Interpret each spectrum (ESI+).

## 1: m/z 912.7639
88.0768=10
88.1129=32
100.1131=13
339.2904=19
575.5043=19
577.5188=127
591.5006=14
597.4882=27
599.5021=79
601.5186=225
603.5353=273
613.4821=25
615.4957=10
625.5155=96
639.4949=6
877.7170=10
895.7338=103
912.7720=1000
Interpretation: Ion formula probably C57H102NO7+. RT = 587 s.
Peak assignments: 339.2904: C21H39O3+; 575.5043: C37H67O4+; 577.5188: C37H69O4+; 591.5006: C37H67O5+; 597.4882: C39H65O4+; 599.5021: C39H67O4+; 601.5186: C39H69O4+; 603.5353: C39H71O4+; 613.4821: C39H65O5+; 625.5155: C41H69O4+; 895.7338: C57H99O7+; 912.7720: precursor

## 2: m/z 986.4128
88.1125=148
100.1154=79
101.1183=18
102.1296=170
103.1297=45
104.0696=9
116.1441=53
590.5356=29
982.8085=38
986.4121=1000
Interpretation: Low-mass fragments fit 116.1441 C7H18N+, 104.0696 C4H10NO2+, 88.1125 C5H14N+. Formula: undetermined. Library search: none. RT = 626 s

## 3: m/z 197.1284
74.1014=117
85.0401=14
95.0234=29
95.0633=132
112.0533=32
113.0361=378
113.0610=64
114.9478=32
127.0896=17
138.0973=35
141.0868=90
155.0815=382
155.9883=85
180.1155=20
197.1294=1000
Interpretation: Ion formula probably C10H17N2O2+. This scan alone may not settle the call. RT = 1080 s

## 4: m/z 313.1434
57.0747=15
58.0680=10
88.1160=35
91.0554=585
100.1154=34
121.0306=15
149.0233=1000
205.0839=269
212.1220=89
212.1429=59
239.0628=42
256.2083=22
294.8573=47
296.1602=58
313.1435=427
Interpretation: Likely Benzyl butyl phthalate, CCCCOC(=O)c1ccccc1C(=O)OCc1ccccc1 or a close isomer (C19H20O4, [M+H]+). Class: Benzene and substituted derivatives. This scan alone may not settle the call. RT = 1081 s.
Peak assignments: 149.0233: C8H5O3+; 313.1435: precursor
Structure candidates for C19H20O4 [M+H]+, most likely first: Benzyl butyl phthalate, CCCCOC(=O)c1ccccc1C(=O)OCc1ccccc1, p=0.77; other, p=0.23

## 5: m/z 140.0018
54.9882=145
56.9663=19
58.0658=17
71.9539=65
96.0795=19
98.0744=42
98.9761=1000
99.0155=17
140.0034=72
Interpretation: Likely inorganic or metal-containing ion. RT = 1095 s

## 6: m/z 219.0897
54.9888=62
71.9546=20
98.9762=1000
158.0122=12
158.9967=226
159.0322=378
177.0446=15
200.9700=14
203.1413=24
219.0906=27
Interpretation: Likely metal adduct ion. RT = 1099 s

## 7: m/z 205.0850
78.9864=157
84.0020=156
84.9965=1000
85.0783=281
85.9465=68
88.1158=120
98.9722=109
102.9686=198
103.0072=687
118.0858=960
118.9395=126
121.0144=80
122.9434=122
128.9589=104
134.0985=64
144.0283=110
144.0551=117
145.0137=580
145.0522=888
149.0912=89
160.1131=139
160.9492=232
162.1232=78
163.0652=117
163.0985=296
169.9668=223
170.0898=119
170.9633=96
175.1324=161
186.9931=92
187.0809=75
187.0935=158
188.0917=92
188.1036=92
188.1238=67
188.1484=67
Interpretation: Reads as calcium adduct ion (CaC6H17N2O3+). This scan alone may not settle the call. RT = 1105 s

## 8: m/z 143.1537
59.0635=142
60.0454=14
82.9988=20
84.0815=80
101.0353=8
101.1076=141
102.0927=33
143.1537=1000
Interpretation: C8H19N2+; most likely C8H18N2 as [M+H]+. No structure assigned. Class: Organonitrogen compounds. RT = 1105 s.
Peak assignments: 84.0815: C5H10N+; 101.1076: C5H13N2+; 143.1537: precursor
Structure candidates for C8H18N2 [M+H]+, most likely first: N,N'-di(propan-2-yl)ethene-1,2-diamine, CC(C)NC=CNC(C)C, p=0.06; N,N'-di(propan-2-yl)ethanimidamide, CC(=NC(C)C)NC(C)C, p=0.06; other, p=0.88

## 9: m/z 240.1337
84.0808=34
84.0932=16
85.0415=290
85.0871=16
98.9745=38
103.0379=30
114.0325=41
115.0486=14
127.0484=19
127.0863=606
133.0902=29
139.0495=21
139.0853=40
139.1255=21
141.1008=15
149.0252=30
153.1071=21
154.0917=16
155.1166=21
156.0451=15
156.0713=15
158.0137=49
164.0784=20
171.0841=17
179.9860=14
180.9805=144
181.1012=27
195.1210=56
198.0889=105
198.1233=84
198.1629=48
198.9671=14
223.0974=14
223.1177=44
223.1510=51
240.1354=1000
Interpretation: Precursor loses C2H2O to 198.1233. Low-mass fragments fit 84.0808 C5H10N+. Formula: undetermined. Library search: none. RT = 1106 s

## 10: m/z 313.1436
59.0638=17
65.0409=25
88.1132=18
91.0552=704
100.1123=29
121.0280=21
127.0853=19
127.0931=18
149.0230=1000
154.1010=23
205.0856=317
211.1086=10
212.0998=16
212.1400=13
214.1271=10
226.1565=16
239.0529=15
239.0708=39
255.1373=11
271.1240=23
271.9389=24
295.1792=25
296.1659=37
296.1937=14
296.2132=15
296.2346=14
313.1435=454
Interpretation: Likely Benzyl butyl phthalate, CCCCOC(=O)c1ccccc1C(=O)OCc1ccccc1 or a close isomer (C19H20O4, [M+H]+). Class: Benzene and substituted derivatives. RT = 1110 s.
Peak assignments: 91.0552: C7H7+; 149.0230: C8H5O3+; 205.0856: C12H13O3+; 313.1435: precursor
Structure candidates for C19H20O4 [M+H]+, most likely first: Benzyl butyl phthalate, CCCCOC(=O)c1ccccc1C(=O)OCc1ccccc1, p=0.45; other, p=0.55

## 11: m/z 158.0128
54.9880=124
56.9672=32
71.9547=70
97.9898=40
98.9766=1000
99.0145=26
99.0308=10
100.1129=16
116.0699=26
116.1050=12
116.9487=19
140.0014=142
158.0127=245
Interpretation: Likely inorganic or metal-containing ion. RT = 1111 s

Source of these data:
Sample origin: Homo sapiens
Study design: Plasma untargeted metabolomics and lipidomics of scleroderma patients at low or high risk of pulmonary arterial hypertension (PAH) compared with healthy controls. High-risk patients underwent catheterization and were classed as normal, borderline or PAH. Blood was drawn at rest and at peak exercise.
Run details: material: plasma; method: reversed-phase LC-MS, positive mode, QTOF; treatment: rest; clinical group: scleroderma, high risk, borderline pulmonary pressures
Study: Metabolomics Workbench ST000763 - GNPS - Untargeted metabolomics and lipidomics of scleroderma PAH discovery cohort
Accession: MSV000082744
